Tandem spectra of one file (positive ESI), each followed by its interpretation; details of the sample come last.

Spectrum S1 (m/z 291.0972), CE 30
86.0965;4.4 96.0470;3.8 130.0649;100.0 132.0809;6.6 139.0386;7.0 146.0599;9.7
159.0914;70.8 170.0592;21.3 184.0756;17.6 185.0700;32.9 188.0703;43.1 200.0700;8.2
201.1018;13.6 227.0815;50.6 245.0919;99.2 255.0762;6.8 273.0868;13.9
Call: [M+H]+ of C14H14N2O5; best candidate, uncertain: Malonyltryptophan, O=C(O)CC(=O)NC(Cc1c[nH]c2ccccc12)C(=O)O. Class: Carboxylic acids and derivatives. Estimated probability 0.67. Retention time: 6.5 min.
Structure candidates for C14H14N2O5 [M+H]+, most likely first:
0.67 Malonyltryptophan, O=C(O)CC(=O)NC(Cc1c[nH]c2ccccc12)C(=O)O
0.33 something else
Peaks:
273.0868 = C14H13N2O4+ loss of H2O
255.0762 = C14H11N2O3+ loss of 2 H2O
245.0919 = C13H13N2O3+ loss of CH2O2
227.0815 = C13H11N2O2+ loss of CH2O2 + H2O
201.1018 = C12H13N2O+ loss of C2H2O4
200.0700 = C12H10NO2+ loss of C2H5NO3
188.0703 = C11H10NO2+
185.0700 = C11H9N2O+
184.0756 = C12H10NO+
170.0592 = C11H8NO+
159.0914 = C10H11N2+
146.0599 = C9H8NO+
139.0386 = C7H7O3+
132.0809 = C9H10N+
130.0649 = C9H8N+

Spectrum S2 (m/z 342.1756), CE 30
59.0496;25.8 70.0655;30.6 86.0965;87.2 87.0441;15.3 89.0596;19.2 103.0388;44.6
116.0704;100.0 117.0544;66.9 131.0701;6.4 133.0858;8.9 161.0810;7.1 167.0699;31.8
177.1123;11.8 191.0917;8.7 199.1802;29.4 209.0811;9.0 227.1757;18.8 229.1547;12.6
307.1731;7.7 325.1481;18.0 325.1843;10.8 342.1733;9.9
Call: Composition C13H28NO9+; not identified further. Class: Carboxylic acids and derivatives. A better scan would help confirm this. Estimated probability 0.96. The spectrum may be mixed. Retention time: 6.4 min.
Peaks:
342.1733 = C13H28NO9+ precursor
325.1481 = C13H25O9+ loss of NH3
209.0811 = C11H13O4+
191.0917 = C8H15O5+
177.1123 = C8H17O4+
167.0699 = C9H11O3+
161.0810 = C7H13O4+
131.0701 = C6H11O3+
117.0544 = C5H9O3+
103.0388 = C4H7O3+
89.0596 = C4H9O2+
87.0441 = C4H7O2+
59.0496 = C3H7O+

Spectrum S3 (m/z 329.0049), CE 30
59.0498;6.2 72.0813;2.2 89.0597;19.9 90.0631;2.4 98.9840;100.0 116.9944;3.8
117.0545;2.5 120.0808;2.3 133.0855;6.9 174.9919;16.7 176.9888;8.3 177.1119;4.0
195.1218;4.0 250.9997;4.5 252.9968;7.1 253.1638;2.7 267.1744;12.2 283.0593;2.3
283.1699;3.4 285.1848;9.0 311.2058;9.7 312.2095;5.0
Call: Ion formula probably C9H19Cl3O4P+. What was isolated is the M+2 isotope of that ion. Estimated probability 0.75. Retention time: 6.4 min.

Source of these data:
Instrument: Thermo Scientific Q Exactive Plus
Repository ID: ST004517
